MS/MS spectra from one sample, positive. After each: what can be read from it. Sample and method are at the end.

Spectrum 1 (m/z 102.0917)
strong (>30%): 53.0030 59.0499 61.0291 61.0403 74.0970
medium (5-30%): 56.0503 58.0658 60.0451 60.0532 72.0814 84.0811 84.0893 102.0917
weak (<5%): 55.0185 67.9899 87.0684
Tentative composition C5H12NO+. Confidence 0.90. RT 117 s.
Peaks:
- 102.0917: C5H12NO+ precursor
- 84.0811: C5H10N+ (H2O lost)
- 74.0970: C4H12N+ (CO lost)
- 72.0814: C4H10N+ (CH2O lost)
- 60.0451: C2H6NO+ (C3H6 lost)
- 59.0499: C3H7O+ (C2H5N lost)
- 58.0658: C3H8N+ (C2H4O lost)
- 56.0503: C3H6N+ (C2H6O lost)

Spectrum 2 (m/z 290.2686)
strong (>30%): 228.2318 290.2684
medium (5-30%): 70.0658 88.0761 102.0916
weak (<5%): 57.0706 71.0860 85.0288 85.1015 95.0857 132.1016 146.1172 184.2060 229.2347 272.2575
[M+H]+ of C16H35NO3; a weak lead is 2-[decyl-[2-(2-hydroxyethoxy)ethyl]amino]ethanol, CCCCCCCCCCN(CCO)CCOCCO or something close to it. Class: Organonitrogen compounds. Confidence 0.69. RT 117 s.
Peaks:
- 290.2684: C16H36NO3+ precursor
- 228.2318: C14H30NO+ (C2H6O2 lost)
- 102.0916: C5H12NO+
- 88.0761: C4H10NO+
- 70.0658: C4H8N+
- 57.0706: C4H9+
Ranked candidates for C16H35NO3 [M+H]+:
- 2-[decyl-[2-(2-hydroxyethoxy)ethyl]amino]ethanol, CCCCCCCCCCN(CCO)CCOCCO 0.69
- something else 0.31

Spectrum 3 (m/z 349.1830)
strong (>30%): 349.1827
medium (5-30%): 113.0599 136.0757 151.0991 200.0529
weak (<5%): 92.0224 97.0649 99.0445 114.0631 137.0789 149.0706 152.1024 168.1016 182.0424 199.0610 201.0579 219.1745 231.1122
Tentative composition C14H30NaO8+. Another ion of the same compound would help confirm this. RT 116 s.

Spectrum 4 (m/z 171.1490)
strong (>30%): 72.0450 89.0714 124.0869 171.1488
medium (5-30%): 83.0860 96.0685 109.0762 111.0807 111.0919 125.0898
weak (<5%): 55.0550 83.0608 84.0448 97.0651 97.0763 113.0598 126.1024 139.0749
[M+H]+ of C9H18N2O; best candidate, uncertain: 3-Cyclohexyl-1,1-dimethylurea, CN(C)C(=O)NC1CCCCC1. Confidence 0.55. RT 118 s.
Peaks:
- 171.1488: C9H19N2O+ precursor
- 111.0919: C6H11N2+ (C3H8O lost)
- 109.0762: C6H9N2+ (C3H10O lost)
- 97.0763: C5H9N2+ (C4H10O lost)
- 97.0651: C6H9O+ (C3H10N2 lost)
- 89.0714: C3H9N2O+ (C6H10 lost)
- 84.0448: C4H6NO+ (C5H13N lost)
- 83.0860: C6H11+ (C3H8N2O lost)
- 83.0608: C4H7N2+ (C5H12O lost)
- 72.0450: C3H6NO+ (C6H13N lost)
- 55.0550: C4H7+
Ranked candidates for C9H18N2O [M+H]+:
- 3-Cyclohexyl-1,1-dimethylurea, CN(C)C(=O)NC1CCCCC1 0.55
- something else 0.45

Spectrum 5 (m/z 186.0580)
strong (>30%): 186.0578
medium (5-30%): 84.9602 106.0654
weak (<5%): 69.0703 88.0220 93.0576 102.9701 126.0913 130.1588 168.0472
Tentative composition C8H12NO2S+. Confidence 0.62. RT 118 s.
Peaks:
- 186.0578: C8H12NO2S+ precursor
- 168.0472: C8H10NOS+ (H2O lost)
- 126.0913: C7H12NO+ (COS lost)
- 106.0654: C7H8N+ (CH4O2S lost)
- 93.0576: C6H7N+•
- 88.0220: C3H6NS+ (C5H6O2 lost)
- 69.0703: C5H9+

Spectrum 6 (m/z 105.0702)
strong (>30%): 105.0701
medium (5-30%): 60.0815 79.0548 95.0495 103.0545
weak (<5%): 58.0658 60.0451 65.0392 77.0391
Composition C8H9+; not identified further. RT 117 s.

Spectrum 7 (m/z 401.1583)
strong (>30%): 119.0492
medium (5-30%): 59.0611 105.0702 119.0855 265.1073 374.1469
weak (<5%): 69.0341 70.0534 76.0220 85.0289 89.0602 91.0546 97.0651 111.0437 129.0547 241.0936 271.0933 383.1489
C22H25O7+; most likely C22H24O7 as [M+H]+. No structure assigned. Class: Benzene and substituted derivatives. Confidence 0.90. RT 119 s.
Peaks:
- 265.1073: C14H17O5+
- 119.0855: C9H11+
- 119.0492: C8H7O+
- 105.0702: C8H9+

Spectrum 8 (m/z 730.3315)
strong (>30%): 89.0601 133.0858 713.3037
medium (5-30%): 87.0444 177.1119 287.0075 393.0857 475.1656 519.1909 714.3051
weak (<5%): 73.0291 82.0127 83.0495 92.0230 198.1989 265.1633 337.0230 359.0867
Low-mass fragments fit 133.0858 C6H13O3+, 89.0601 C4H9O2+, 87.0444 C4H7O2+. RT 120 s.

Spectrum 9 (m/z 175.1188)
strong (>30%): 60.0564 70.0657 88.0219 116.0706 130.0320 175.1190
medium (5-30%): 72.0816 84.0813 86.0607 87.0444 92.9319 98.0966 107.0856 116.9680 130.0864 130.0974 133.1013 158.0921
[M+H]+ of C6H14N4O2; best candidate, uncertain: Arginine, NC(N)=NCCCC(N)C(=O)O. Class: Carboxylic acids and derivatives. Confidence 0.67. RT 118 s.
Peaks:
- 175.1190: C6H15N4O2+ precursor
- 158.0921: C6H12N3O2+ (NH3 lost)
- 130.0974: C5H12N3O+ (CH3NO lost)
- 116.0706: C5H10NO2+ (CH5N3 lost)
- 87.0444: C4H7O2+ (C2H8N4 lost)
- 86.0607: C4H8NO+ (C2H7N3O lost)
- 84.0813: C5H10N+ (CH5N3O2 lost)
- 72.0816: C4H10N+
- 70.0657: C4H8N+
Ranked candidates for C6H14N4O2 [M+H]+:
- Arginine, NC(N)=NCCCC(N)C(=O)O 0.67
- something else 0.33

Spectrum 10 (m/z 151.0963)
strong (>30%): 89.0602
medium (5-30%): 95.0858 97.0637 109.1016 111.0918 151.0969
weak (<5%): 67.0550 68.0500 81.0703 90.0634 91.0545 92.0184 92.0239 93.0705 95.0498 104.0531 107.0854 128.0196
[M+H]+ of C6H14O4, probably Triethylene glycol, OCCOCCOCCO. Class: Organooxygen compounds. Confidence 0.76. RT 120 s.
Peaks:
- 151.0969: C6H15O4+ precursor
- 89.0602: C4H9O2+ (*CCOCCO)
Ranked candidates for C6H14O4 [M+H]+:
- Triethylene glycol, OCCOCCOCCO 0.76
- something else 0.24

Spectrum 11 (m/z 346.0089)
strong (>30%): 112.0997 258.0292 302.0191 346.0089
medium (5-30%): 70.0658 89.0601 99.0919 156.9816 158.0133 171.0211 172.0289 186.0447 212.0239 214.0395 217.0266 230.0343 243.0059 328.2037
Mass differences fit CO2 to 302.0191. Low-mass fragments fit 99.0919 C5H11N2+, 89.0601 C4H9O2+, 70.0658 C4H8N+. RT 119 s.

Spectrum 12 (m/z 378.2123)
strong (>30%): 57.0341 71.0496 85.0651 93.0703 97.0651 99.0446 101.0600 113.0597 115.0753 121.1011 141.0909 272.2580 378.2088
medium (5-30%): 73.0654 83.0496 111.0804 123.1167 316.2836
Formula candidates: C17H32NO8+ (score 0.75, explains 87%). Assuming C17H32NO8+: peaks explained: 141.0909 C8H13O2+, 123.1167 C9H15+, 121.1011 C9H13+, 115.0753 C6H11O2+, 113.0597 C6H9O2+, 111.0804 C7H11O+, 101.0600 C5H9O2+, 99.0446 C5H7O2+, 97.0651 C6H9O+, 93.0703 C7H9+, 85.0651 C5H9O+, 83.0496 C5H7O+, 73.0654 C4H9O+, 71.0496 C4H7O+, 57.0341 C3H5O+. RT 119 s.

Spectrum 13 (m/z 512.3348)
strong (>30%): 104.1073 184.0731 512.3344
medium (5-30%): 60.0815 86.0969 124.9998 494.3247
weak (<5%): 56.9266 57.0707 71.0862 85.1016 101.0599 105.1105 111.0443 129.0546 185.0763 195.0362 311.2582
Tentatively the lipid LPC 16:0;O (C24H50NO8P, [M+H]+). Confidence 0.98. RT 115 s.
Peaks:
- 512.3344: C24H51NO8P+ precursor
- 494.3247: C24H49NO7P+ (H2O lost)
- 184.0731: C5H15NO4P+
- 124.9998: C2H6O4P+
- 104.1073: C5H14NO+
- 86.0969: C5H12N+
- 71.0862: C5H11+
- 60.0815: C3H10N+

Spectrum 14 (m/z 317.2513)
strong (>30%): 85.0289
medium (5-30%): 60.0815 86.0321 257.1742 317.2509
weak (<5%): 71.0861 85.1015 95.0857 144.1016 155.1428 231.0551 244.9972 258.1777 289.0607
Composition C17H34NO4+; not identified further. Class: Fatty Acyls. The selected precursor is its M+1 isotope peak. Confidence 0.90. RT 117 s.

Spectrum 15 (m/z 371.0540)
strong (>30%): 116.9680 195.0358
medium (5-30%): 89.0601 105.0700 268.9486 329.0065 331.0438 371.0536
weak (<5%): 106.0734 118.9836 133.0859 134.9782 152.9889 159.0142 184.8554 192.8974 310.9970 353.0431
Likely metal adduct ion. Confidence 0.78. RT 115 s.

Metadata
MS platform: Q-Exactive MS
Study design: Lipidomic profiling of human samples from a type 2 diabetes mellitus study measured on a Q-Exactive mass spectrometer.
Run details: run type: pooled QC
Title: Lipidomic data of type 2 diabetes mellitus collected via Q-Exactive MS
